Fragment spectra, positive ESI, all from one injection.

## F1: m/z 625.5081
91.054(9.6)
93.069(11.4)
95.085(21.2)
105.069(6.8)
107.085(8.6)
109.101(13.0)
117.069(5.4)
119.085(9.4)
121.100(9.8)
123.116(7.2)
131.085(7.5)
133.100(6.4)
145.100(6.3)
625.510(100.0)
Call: By mass alone: 145.100 C11H13+, 133.100 C10H13+, 131.085 C10H11+, 123.116 C9H15+, 121.100 C9H13+, 119.085 C9H11+, 117.069 C9H9+, 109.101 C8H13+, 107.085 C8H11+, 105.069 C8H9+, 95.085 C7H11+, 93.069 C7H9+, 91.054 C7H7+. Possible markers: 91.054 (benzyl or tropylium). Ranked ion formulas (unconfirmed): C36H69N2O6+, score 0.13. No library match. tR 40.1 min.

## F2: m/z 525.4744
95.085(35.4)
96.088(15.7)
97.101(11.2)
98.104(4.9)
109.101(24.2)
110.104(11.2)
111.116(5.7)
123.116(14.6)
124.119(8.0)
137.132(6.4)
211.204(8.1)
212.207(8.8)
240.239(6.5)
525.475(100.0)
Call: By mass alone: 137.132 C10H17+, 123.116 C9H15+, 111.116 C8H15+, 109.101 C8H13+, 97.101 C7H13+, 95.085 C7H11+. Formula: undetermined. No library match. tR 40.1 min.

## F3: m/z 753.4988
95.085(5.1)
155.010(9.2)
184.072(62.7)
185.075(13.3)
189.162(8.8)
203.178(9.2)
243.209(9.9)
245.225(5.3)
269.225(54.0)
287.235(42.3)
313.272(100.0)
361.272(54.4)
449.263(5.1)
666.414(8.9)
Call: By mass alone: 95.085 C7H11+. Ranked ion formulas (unconfirmed): C44H69N2O8+, score 0.14. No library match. tR 39.9 min.

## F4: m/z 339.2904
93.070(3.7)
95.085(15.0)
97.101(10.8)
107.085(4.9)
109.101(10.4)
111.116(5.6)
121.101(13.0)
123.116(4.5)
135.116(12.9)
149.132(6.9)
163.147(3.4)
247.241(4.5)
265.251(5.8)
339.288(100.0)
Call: By mass alone: 163.147 C12H19+, 149.132 C11H17+, 135.116 C10H15+, 123.116 C9H15+, 121.101 C9H13+, 111.116 C8H15+, 109.101 C8H13+, 107.085 C8H11+, 97.101 C7H13+, 95.085 C7H11+, 93.070 C7H9+. Formula: undetermined. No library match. tR 40.6 min.

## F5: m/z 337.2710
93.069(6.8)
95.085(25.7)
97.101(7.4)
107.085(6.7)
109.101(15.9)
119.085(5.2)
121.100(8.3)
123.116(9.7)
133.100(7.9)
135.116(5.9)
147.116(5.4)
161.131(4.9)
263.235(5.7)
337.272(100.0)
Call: Probably MG 18:2, C21H38O4, as [M+H-H2O]+. tR 40.3 min.
Annotated peaks: 93.069 C7H9+; 95.085 C7H11+; 97.101 C7H13+; 107.085 C8H11+; 109.101 C8H13+; 119.085 C9H11+; 121.100 C9H13+; 123.116 C9H15+; 133.100 C10H13+; 135.116 C10H15+; 147.116 C11H15+ (C10H22O3 lost); 161.131 C12H17+ (C9H20O3 lost); 263.235 C18H31O+ (C3H6O2 lost); 337.272 C21H37O3+ (precursor)

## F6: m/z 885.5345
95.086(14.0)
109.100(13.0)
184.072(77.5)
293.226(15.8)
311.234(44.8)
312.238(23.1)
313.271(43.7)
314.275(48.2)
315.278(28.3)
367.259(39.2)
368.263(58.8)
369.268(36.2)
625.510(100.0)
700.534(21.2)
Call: By mass alone: 109.100 C8H13+, 95.086 C7H11+. Formula: undetermined. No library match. tR 40.2 min.

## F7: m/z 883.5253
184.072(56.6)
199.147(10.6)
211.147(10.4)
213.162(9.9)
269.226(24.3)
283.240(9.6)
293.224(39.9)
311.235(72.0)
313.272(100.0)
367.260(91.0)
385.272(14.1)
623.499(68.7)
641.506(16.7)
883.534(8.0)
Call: Formula: undetermined. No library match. tR 40.0 min.

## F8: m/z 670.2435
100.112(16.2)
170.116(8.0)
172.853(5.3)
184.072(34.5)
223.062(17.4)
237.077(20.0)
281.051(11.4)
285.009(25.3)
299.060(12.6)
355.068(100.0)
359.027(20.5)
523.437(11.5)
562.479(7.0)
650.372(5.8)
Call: By mass alone: 170.116 C9H16NO2+, 100.112 C6H14N+. Formula: undetermined. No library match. tR 40.6 min.

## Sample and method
Sample origin: Mus musculus
Study design: Lipidomics of mouse lungs during normal postnatal development, comparing post-natal day 7, day 14 and adult animals. Lipid fractions from a modified Folch extraction were analysed by LC-MS/MS.
Preparation in this study: Modified Folch chloroform-methanol-water extraction; lipid layer in methanol; nanoUPLC HSS T3 column, 90 min gradient; Velos Orbitrap, HCD and CID, positive mode.
Material: lung
Strain: C57BL/6J
Method: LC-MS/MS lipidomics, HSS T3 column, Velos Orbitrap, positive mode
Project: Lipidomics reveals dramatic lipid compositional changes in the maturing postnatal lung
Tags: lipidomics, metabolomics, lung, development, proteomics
